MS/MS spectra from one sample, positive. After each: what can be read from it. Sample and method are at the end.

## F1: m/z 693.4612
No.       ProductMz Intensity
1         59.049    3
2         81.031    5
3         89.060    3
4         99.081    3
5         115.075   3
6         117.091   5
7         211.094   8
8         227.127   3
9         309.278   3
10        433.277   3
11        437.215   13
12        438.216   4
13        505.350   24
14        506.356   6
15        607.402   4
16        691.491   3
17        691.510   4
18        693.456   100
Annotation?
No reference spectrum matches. No formula scored well. Small ions: 89.060 C4H9O2+, 59.049 C3H7O+. RT 52.6 min.

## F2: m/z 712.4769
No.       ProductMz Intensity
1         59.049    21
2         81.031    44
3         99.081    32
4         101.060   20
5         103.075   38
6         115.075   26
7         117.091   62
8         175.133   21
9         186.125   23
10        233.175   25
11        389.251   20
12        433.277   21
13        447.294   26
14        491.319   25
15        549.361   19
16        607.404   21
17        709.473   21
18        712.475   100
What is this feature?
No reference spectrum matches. No formula scored well. Small ions: 59.049 C3H7O+. RT 52.6 min.

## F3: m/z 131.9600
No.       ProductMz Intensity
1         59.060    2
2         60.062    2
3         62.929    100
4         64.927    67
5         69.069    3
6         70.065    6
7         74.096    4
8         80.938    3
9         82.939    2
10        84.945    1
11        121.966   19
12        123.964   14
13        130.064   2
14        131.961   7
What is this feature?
Reads as inorganic or metal-containing ion. RT 52.6 min.

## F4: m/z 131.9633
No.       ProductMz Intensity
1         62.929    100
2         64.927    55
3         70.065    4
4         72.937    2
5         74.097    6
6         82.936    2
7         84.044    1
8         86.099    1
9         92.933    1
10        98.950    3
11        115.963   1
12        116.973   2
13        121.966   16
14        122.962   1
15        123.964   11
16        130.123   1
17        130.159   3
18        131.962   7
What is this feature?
Reads as inorganic or metal-containing ion. RT 52.6 min.

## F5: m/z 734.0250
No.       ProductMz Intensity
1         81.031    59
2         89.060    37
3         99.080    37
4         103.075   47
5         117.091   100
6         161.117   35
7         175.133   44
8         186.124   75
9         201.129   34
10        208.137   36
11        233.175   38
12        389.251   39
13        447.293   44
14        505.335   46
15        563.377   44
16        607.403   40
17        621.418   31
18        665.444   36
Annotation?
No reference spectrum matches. No formula scored well. Small ions: 89.060 C4H9O2+. Commonly read as 89.060 (polyethylene glycol unit), though other structures fit. RT 52.7 min.

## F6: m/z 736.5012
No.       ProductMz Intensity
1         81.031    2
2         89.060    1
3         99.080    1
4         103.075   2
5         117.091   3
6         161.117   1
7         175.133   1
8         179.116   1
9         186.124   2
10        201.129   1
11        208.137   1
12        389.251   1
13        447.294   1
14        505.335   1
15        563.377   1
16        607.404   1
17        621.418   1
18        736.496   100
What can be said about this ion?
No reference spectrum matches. No formula scored well. Small ions: 89.060 C4H9O2+. Commonly read as 89.060 (polyethylene glycol unit), though other structures fit. RT 52.8 min.

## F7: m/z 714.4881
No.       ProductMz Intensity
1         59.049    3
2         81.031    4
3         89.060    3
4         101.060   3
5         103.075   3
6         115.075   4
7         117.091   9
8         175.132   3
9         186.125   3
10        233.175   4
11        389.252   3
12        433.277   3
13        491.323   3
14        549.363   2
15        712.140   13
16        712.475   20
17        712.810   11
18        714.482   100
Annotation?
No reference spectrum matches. No formula scored well. Small ions: 101.060 C5H9O2+, 89.060 C4H9O2+, 59.049 C3H7O+. RT 52.8 min.

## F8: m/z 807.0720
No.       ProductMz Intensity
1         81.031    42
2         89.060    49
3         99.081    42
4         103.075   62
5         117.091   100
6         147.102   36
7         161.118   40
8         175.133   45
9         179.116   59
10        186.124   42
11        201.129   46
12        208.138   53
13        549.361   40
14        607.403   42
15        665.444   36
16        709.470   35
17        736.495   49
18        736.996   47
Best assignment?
Tentative composition C34H24NaO22+. RT 52.8 min.

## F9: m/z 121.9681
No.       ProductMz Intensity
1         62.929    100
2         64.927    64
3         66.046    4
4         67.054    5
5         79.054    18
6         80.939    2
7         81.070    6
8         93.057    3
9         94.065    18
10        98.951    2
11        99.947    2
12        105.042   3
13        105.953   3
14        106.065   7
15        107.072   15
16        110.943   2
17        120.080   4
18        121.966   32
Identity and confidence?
Reads as inorganic or metal-containing ion. A better scan would help confirm this. RT 52.9 min.

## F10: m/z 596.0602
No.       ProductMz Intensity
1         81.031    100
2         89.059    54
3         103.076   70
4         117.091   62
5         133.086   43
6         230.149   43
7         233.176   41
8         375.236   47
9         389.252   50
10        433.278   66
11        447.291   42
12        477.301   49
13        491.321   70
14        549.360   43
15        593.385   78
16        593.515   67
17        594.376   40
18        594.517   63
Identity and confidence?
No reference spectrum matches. No formula scored well. Small ions: 89.059 C4H9O2+. Commonly read as 89.059 (polyethylene glycol unit), though other structures fit. RT 52.9 min.

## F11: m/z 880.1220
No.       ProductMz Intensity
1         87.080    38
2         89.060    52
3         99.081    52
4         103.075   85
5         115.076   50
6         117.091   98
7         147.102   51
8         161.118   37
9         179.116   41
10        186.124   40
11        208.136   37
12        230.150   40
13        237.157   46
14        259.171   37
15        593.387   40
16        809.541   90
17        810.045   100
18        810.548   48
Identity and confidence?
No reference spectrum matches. No formula scored well. Small ions: 89.060 C4H9O2+. Commonly read as 89.060 (polyethylene glycol unit), though other structures fit. RT 53.0 min.

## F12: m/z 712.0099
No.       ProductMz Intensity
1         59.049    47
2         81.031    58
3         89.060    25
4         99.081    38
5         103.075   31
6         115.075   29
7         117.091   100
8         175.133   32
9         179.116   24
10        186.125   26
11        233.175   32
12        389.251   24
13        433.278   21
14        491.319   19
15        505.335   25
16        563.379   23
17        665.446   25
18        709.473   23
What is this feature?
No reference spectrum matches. No formula scored well. Small ions: 89.060 C4H9O2+, 59.049 C3H7O+. Commonly read as 89.060 (polyethylene glycol unit), though other structures fit. RT 53.0 min.

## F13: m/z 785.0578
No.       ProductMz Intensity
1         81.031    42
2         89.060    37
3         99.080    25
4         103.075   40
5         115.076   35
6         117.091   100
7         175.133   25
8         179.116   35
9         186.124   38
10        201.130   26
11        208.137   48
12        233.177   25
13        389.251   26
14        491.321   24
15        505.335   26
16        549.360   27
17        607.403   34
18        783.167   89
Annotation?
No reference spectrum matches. No formula scored well. Small ions: 115.076 C6H11O2+, 89.060 C4H9O2+. Commonly read as 89.060 (polyethylene glycol unit), though other structures fit. RT 53.1 min.

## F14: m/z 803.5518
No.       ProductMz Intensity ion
1         73.028    5         C3H5O2+
2         81.031    11        C3H6NaO+
3         89.060    12
4         101.059   6         C5H9O2+
5         103.075   10        C5H11O2+
6         117.091   14        C6H13O2+
7         175.133   5         C9H19O3+
8         413.267   100
9         414.270   28
10        415.274   8
11        433.278   5
12        491.319   6         C32H43O4+
13        549.362   6
14        593.388   5         C37H53O6+
15        607.403   6         C38H55O6+ loss of C10H21NaO2
16        665.445   7         C41H61O7+ loss of C7H15NaO
17        709.470   5
18        723.489   5
Annotation?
Tentative composition C48H76NaO8+. RT 53.2 min.

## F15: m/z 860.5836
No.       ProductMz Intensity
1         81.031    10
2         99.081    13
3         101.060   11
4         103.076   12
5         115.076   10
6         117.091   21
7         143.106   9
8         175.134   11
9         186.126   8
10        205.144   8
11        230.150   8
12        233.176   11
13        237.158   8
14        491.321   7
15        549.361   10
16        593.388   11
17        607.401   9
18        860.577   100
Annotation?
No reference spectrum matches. No formula scored well. Small ions: 99.081 C6H11O+. RT 53.3 min.

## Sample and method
Organism or sample type: Nocardia
Acquired on: maXis
Preparation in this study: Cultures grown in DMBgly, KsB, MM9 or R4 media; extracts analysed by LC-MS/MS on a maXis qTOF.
Sample metadata: strain: IFM0406; medium: MM9
Study: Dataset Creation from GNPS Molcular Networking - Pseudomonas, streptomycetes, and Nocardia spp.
